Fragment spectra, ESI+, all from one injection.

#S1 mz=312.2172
71.0494|42 = C4H7O+,
74.0966|100 = C4H12N+,
81.0701|39 = C6H9+,
93.0699|53 = C7H9+,
95.0492|30 = C6H7O+,
95.0855|85 = C7H11+,
97.0648|30 = C6H9O+,
99.0440|59 = C5H7O2+,
107.0856|65 = C8H11+,
109.0649|41 = C7H9O+,
111.0806|44 = C7H11O+,
119.0858|31 = C9H11+,
121.1013|30 = C9H13+,
123.0808|50 = C8H11O+,
125.0600|50 = C7H9O2+,
125.0964|32 = C8H13O+,
127.0757|35 = C7H11O2+,
127.1118|50 = C8H15O+,
147.1170|33 = C11H15+,
149.1327|64 = C11H17+,
151.0391|98 = C8H7O3+,
155.0704|30 = C8H11O3+,
155.1067|30 = C9H15O2+,
167.1430|84 = C11H19O+,
183.1017|30 = C10H15O3+,
191.1070|30,
209.1179|37 = C12H17O3+,
277.1796|42 = C17H25O3+ loss of H2O + NH3
Assignment: Ion formula probably C17H30NO4+. Estimated probability 0.84. Elutes at 3.2 min.

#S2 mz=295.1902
69.0702|17 = C5H9+,
71.0494|39 = C4H7O+,
81.0700|24 = C6H9+,
85.0649|18 = C5H9O+,
93.0699|54 = C7H9+,
95.0492|22 = C6H7O+,
95.0855|76 = C7H11+,
97.0648|20 = C6H9O+,
99.0441|31 = C5H7O2+,
105.0700|18 = C8H9+,
107.0856|55 = C8H11+,
109.0649|41 = C7H9O+,
109.1014|37 = C8H13+,
111.0804|26 = C7H11O+,
119.0858|20 = C9H11+,
121.1012|37 = C9H13+,
123.0805|22 = C8H11O+,
125.0600|21 = C7H9O2+,
125.0963|29 = C8H13O+,
135.0808|19 = C9H11O+,
141.0913|15 = C8H13O2+,
145.1013|22 = C11H13+,
149.0961|18 = C10H13O+,
149.1326|79 = C11H17+,
167.1067|22 = C10H15O2+,
167.1431|100 = C11H19O+,
209.1172|21 = C12H17O3+ loss of C5H10O,
295.1890|21 = precursor
Assignment: Ion C17H27O4+, likely [M+H]+ of C17H26O4; structure open. Estimated probability 0.74. Elutes at 3.2 min.

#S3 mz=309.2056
71.0494|28 = C4H7O+,
81.0701|18 = C6H9+,
85.0648|19 = C5H9O+,
95.0854|22 = C7H11+,
99.0441|50 = C5H7O2+,
99.0804|19 = C6H11O+,
105.0700|15 = C8H9+,
107.0856|34 = C8H11+,
109.0649|31 = C7H9O+,
109.1013|15 = C8H13+,
119.0856|22 = C9H11+,
121.1013|27 = C9H13+,
123.0805|33 = C8H11O+,
125.0962|31 = C8H13O+,
127.0755|19 = C7H11O2+,
127.1120|25 = C8H15O+,
133.1014|19 = C10H13+,
135.0806|18 = C9H11O+,
141.0913|14 = C8H13O2+,
145.1013|14 = C11H13+,
149.0961|21 = C10H13O+,
151.1119|16 = C10H15O+,
153.0909|15 = C9H13O2+,
163.1114|19 = C11H15O+,
240.1593|100,
273.1847|14 = C18H25O2+ loss of 2 H2O,
291.1952|14 = C18H27O3+ loss of H2O,
309.2039|18 = precursor
Assignment: Composition C18H29O4+; not identified further. Estimated probability 1.00. Elutes at 3.3 min.

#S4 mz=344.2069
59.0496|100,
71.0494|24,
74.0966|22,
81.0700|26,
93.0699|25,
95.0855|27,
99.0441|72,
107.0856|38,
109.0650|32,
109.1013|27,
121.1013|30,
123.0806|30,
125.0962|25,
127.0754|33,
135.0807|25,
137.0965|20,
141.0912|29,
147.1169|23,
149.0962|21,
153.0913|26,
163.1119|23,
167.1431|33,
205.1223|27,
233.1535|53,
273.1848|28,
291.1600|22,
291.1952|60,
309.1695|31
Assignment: Precursor loses H2O + NH3 to 309.1695. Small ions: 167.1431 C11H19O+, 163.1119 C11H15O+, 153.0913 C9H13O2+, 149.0962 C10H13O+, 147.1169 C11H15+, 141.0912 C8H13O2+, 137.0965 C9H13O+, 135.0807 C9H11O+, 127.0754 C7H11O2+, 125.0962 C8H13O+, 123.0806 C8H11O+, 121.1013 C9H13+, 109.1013 C8H13+, 109.0650 C7H9O+, 107.0856 C8H11+, 99.0441 C5H7O2+, 95.0855 C7H11+, 93.0699 C7H9+, 81.0700 C6H9+, 74.0966 C4H12N+, 71.0494 C4H7O+, 59.0496 C3H7O+. No formula scored well. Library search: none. Elutes at 3.4 min.

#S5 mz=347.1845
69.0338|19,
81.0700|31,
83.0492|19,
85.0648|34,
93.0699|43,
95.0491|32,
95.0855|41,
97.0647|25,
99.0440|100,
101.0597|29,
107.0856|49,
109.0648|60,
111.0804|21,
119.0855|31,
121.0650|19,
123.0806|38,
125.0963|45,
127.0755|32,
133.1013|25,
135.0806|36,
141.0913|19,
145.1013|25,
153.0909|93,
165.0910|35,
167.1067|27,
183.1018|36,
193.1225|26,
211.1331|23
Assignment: Candidate ion formulas, none certain: C20H27O5+ (score 0.69, explains 100%). Assuming C20H27O5+: peaks explained: 211.1331 C12H19O3+, 193.1225 C12H17O2+, 183.1018 C10H15O3+, 167.1067 C10H15O2+, 165.0910 C10H13O2+, 153.0909 C9H13O2+, 145.1013 C11H13+, 141.0913 C8H13O2+, 135.0806 C9H11O+, 133.1013 C10H13+, 127.0755 C7H11O2+, 125.0963 C8H13O+, 123.0806 C8H11O+, 121.0650 C8H9O+, 119.0855 C9H11+, 111.0804 C7H11O+, 109.0648 C7H9O+, 107.0856 C8H11+, 101.0597 C5H9O2+, 99.0440 C5H7O2+, 97.0647 C6H9O+, 95.0855 C7H11+, 95.0491 C6H7O+, 93.0699 C7H9+, 85.0648 C5H9O+, 83.0492 C5H7O+, 81.0700 C6H9+, 69.0338 C4H5O+. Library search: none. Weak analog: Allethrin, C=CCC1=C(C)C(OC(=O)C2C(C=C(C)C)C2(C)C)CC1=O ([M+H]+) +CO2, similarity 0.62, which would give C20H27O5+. Elutes at 3.4 min.

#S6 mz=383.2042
55.0547|5 = C4H7+,
57.0340|8 = C3H5O+,
59.0496|100 = C3H7O+,
74.0967|9,
80.0234|10,
95.0491|6 = C6H7O+,
97.0648|6 = C6H9O+,
99.0442|16 = C5H7O2+,
101.0597|8 = C5H9O2+,
109.0648|7 = C7H9O+,
111.0805|6 = C7H11O+,
115.0755|5 = C6H11O2+,
117.0911|26 = C6H13O2+,
121.0648|5 = C8H9O+,
123.0418|76 = C5H8NaO2+,
123.0806|5 = C8H11O+,
124.0454|7,
133.1014|6 = C10H13+,
135.0809|6 = C9H11O+,
141.0914|5 = C8H13O2+,
149.0963|4 = C10H13O+,
167.0681|12 = C7H12NaO3+,
175.1331|7 = C9H19O3+,
183.1019|6 = C10H15O3+,
267.1212|4 = C12H20NaO5+,
349.2016|6,
367.2687|5,
383.2043|15 = precursor
Assignment: Ion formula probably C18H32NaO7+. This ion alone may not settle the call. Estimated probability 0.51. Elutes at 3.4 min.

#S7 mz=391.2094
57.0703|11 = C4H9+,
59.0496|6 = C3H7O+,
71.0858|12 = C5H11+,
99.0439|4,
125.0964|5 = C8H13O+,
149.0234|100 = C8H5O3+,
149.0960|3,
150.0268|8,
167.0338|10 = C8H7O4+,
251.1255|4,
391.2088|38 = precursor
Assignment: Ion formula probably C20H32NaO6+. Estimated probability 0.67. Elutes at 3.4 min.

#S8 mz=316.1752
71.0494|18 = C4H7O+,
74.0603|61 = C3H8NO+,
74.0967|10 = C4H12N+,
81.0700|12 = C6H9+,
93.0699|15 = C7H9+,
95.0492|17 = C6H7O+,
97.0648|12 = C6H9O+,
99.0441|100 = C5H7O2+,
102.0551|15 = C4H8NO2+,
107.0856|15 = C8H11+,
109.0649|12 = C7H9O+,
109.1013|9 = C8H13+,
111.0805|13 = C7H11O+,
120.0658|20 = C4H10NO3+,
123.0806|11 = C8H11O+,
125.0962|15 = C8H13O+,
127.0756|10 = C7H11O2+,
139.0759|9 = C8H11O2+,
141.0914|17 = C8H13O2+,
149.0600|23 = C9H9O2+,
154.0863|36 = C8H12NO2+,
172.0968|12 = C8H14NO3+,
200.0921|52 = C9H14NO4+,
218.1022|12 = C9H16NO5+ loss of C6H10O,
239.1278|10 = C13H19O4+ loss of C2H7NO2,
253.1794|9,
263.1644|12,
281.1743|24
Assignment: Ion C15H26NO6+, likely [M+H]+ of C15H25NO6; structure open. Estimated probability 0.83. Elutes at 3.6 min.

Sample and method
Organism or sample type: Homo sapiens
Acquired on: Q Exactive
Preparation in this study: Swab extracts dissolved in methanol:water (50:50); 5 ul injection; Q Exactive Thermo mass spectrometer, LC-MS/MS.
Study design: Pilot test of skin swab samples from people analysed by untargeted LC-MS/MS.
Sample: extract: methanol:water (50:50); material: skin swab; method: Q Exactive, LC-MS/MS
Data set: CMI Loreal pilot swab samples test
MassIVE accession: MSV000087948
